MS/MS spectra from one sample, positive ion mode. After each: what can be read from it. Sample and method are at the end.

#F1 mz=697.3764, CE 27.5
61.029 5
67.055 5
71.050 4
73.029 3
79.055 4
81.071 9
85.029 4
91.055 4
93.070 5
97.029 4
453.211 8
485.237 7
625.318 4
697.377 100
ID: Tentative composition C34H58NaO13+.
Assigned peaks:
m/z 697.377 C34H58NaO13+ precursor
m/z 485.237 C22H38NaO10+
m/z 453.211 C21H34NaO9+
m/z 97.029 C5H5O2+
m/z 93.070 C7H9+
m/z 91.055 C7H7+
m/z 85.029 C4H5O2+
m/z 81.071 C6H9+
m/z 79.055 C6H7+
m/z 73.029 C3H5O2+
m/z 71.050 C4H7O+
m/z 67.055 C5H7+
m/z 61.029 C2H5O2+

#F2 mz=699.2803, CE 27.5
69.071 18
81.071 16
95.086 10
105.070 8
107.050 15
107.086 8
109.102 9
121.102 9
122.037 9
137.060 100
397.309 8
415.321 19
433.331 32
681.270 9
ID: By mass alone: 121.102 C9H13+, 109.102 C8H13+, 107.086 C8H11+, 107.050 C7H7O+, 105.070 C8H9+, 95.086 C7H11+, 81.071 C6H9+. Ranked ion formulas (unconfirmed): C30H52O14PS+ (score 0.22, explains 86%).

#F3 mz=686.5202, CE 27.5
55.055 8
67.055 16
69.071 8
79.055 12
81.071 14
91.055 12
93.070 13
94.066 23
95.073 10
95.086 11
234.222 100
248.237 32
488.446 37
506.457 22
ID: C38H72NO9+; most likely C38H71NO9 as [M+H]+. No structure assigned.
Assigned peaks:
m/z 506.457 C32H60NO3+
m/z 488.446 C32H58NO2+
m/z 248.237 C17H30N+
m/z 234.222 C16H28N+
m/z 95.086 C7H11+
m/z 94.066 C6H8N+
m/z 93.070 C7H9+
m/z 91.055 C7H7+
m/z 81.071 C6H9+
m/z 79.055 C6H7+
m/z 69.071 C5H9+
m/z 67.055 C5H7+
m/z 55.055 C4H7+

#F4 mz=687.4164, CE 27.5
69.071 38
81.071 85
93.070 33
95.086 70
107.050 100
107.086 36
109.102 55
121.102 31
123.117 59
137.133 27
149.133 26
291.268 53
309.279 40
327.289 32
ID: By mass alone: 149.133 C11H17+, 137.133 C10H17+, 123.117 C9H15+, 121.102 C9H13+, 109.102 C8H13+, 107.086 C8H11+, 107.050 C7H7O+, 95.086 C7H11+, 93.070 C7H9+, 81.071 C6H9+.

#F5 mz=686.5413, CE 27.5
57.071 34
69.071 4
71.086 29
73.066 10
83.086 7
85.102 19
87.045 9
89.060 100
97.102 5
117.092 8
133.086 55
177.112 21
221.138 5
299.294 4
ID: Tentatively CCCCCCCCCCCCCCCOCCOCCOCCOCCOCCOCCOCCOCCOCCOCCO or a related isomer (C35H72O11, [M+NH4]+). Class: Organooxygen compounds.
Assigned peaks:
m/z 221.138 C10H21O5+
m/z 177.112 C8H17O4+
m/z 133.086 C6H13O3+
m/z 117.092 C6H13O2+
m/z 97.102 C7H13+
m/z 89.060 C4H9O2+
m/z 87.045 C4H7O2+
m/z 85.102 C6H13+
m/z 83.086 C6H11+
m/z 73.066 C4H9O+
m/z 71.086 C5H11+
m/z 69.071 C5H9+
m/z 57.071 C4H9+
Ranked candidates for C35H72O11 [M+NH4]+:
CCCCCCCCCCCCCCCOCCOCCOCCOCCOCCOCCOCCOCCOCCOCCO: 0.40
something else: 0.60

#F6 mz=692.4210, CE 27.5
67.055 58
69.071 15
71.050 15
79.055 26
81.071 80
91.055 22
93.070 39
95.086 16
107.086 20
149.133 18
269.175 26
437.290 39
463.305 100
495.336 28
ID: Tentative composition C34H62NO13+.
Assigned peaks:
m/z 495.336 C31H45NO4+•
m/z 437.290 C25H41O6+
m/z 269.175 C15H25O4+
m/z 149.133 C11H17+
m/z 107.086 C8H11+
m/z 95.086 C7H11+
m/z 93.070 C7H9+
m/z 91.055 C7H7+
m/z 81.071 C6H9+
m/z 79.055 C6H7+
m/z 71.050 C4H7O+
m/z 69.071 C5H9+
m/z 67.055 C5H7+

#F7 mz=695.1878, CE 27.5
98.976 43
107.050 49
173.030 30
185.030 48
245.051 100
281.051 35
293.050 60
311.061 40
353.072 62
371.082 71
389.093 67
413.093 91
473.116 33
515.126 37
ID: Neutral losses: C6H12O6 to 515.126, C12H20O10 to 371.082. By mass alone: 107.050 C7H7O+.

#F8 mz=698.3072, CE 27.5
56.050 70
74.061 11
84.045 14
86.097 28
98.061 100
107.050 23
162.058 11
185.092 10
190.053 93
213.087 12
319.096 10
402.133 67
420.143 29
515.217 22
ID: By mass alone: 107.050 C7H7O+, 98.061 C5H8NO+, 86.097 C5H12N+, 84.045 C4H6NO+, 74.061 C3H8NO+. Possible markers: 86.097 (leucine or isoleucine immonium).

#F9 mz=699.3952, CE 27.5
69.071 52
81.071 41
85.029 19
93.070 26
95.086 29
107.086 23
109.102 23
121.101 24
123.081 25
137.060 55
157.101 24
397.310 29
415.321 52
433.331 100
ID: Tentative composition C36H59O13+.
Assigned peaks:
m/z 433.331 C27H45O4+
m/z 415.321 C27H43O3+
m/z 157.101 C12H13+
m/z 137.060 C8H9O2+
m/z 123.081 C8H11O+
m/z 121.101 C9H13+
m/z 109.102 C8H13+
m/z 107.086 C8H11+
m/z 95.086 C7H11+
m/z 93.070 C7H9+
m/z 85.029 C4H5O2+
m/z 81.071 C6H9+
m/z 69.071 C5H9+

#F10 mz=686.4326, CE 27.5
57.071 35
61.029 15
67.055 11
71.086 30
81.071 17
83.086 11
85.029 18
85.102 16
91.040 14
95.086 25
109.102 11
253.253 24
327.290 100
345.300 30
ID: Tentative composition C32H64NO14+.
Assigned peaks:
m/z 345.300 C20H41O4+
m/z 327.290 C20H39O3+
m/z 253.253 C17H33O+
m/z 109.102 C8H13+
m/z 95.086 C7H11+
m/z 91.040 C3H7O3+
m/z 85.102 C6H13+
m/z 85.029 C4H5O2+
m/z 83.086 C6H11+
m/z 81.071 C6H9+
m/z 71.086 C5H11+
m/z 67.055 C5H7+
m/z 61.029 C2H5O2+
m/z 57.071 C4H9+

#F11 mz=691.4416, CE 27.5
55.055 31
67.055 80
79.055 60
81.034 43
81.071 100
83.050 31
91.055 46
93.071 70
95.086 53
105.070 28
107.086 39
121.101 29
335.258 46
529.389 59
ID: Tentative composition C39H63O10+.
Assigned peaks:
m/z 529.389 C33H53O5+
m/z 121.101 C9H13+
m/z 107.086 C8H11+
m/z 105.070 C8H9+
m/z 95.086 C7H11+
m/z 93.071 C7H9+
m/z 91.055 C7H7+
m/z 83.050 C5H7O+
m/z 81.071 C6H9+
m/z 81.034 C5H5O+
m/z 79.055 C6H7+
m/z 67.055 C5H7+
m/z 55.055 C4H7+

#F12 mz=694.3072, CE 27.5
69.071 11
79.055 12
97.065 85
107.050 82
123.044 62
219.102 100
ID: Tentative composition C34H48NO14+.
Assigned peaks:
m/z 219.102 C13H15O3+
m/z 123.044 C7H7O2+
m/z 107.050 C7H7O+
m/z 97.065 C6H9O+
m/z 79.055 C6H7+
m/z 69.071 C5H9+

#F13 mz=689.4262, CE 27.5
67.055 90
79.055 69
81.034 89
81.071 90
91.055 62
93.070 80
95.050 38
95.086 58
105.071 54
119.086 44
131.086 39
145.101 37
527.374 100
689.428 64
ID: Neutral losses: C6H10O5 to 527.374. By mass alone: 145.101 C11H13+, 131.086 C10H11+, 119.086 C9H11+, 105.071 C8H9+, 95.086 C7H11+, 95.050 C6H7O+, 93.070 C7H9+, 91.055 C7H7+, 81.071 C6H9+, 81.034 C5H5O+, 79.055 C6H7+. Possible markers: 91.055 (benzyl or tropylium).

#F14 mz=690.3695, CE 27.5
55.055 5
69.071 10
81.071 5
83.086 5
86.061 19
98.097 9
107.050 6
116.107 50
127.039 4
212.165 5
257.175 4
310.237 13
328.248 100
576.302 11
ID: Ranked ion formulas (unconfirmed): C33H56NO14+ (score 0.75, explains 82%). Assuming C33H56NO14+: assigned ions: 576.302 C27H46NO12+, 328.248 C18H34NO4+, 212.165 C12H22NO2+, 127.039 C6H7O3+, 107.050 C7H7O+, 83.086 C6H11+, 81.071 C6H9+, 69.071 C5H9+, 55.055 C4H7+.

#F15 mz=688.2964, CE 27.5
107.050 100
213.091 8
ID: By mass alone: 107.050 C7H7O+. Ranked ion formulas (unconfirmed): C35H46NO13+ (score 0.50, explains 87%).

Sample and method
Organism listed for the study: Bletilla striata
MS platform: Q Exactive
Dataset: Reference metabolome of Bletilla striata, several tissues, redundant spectra removed
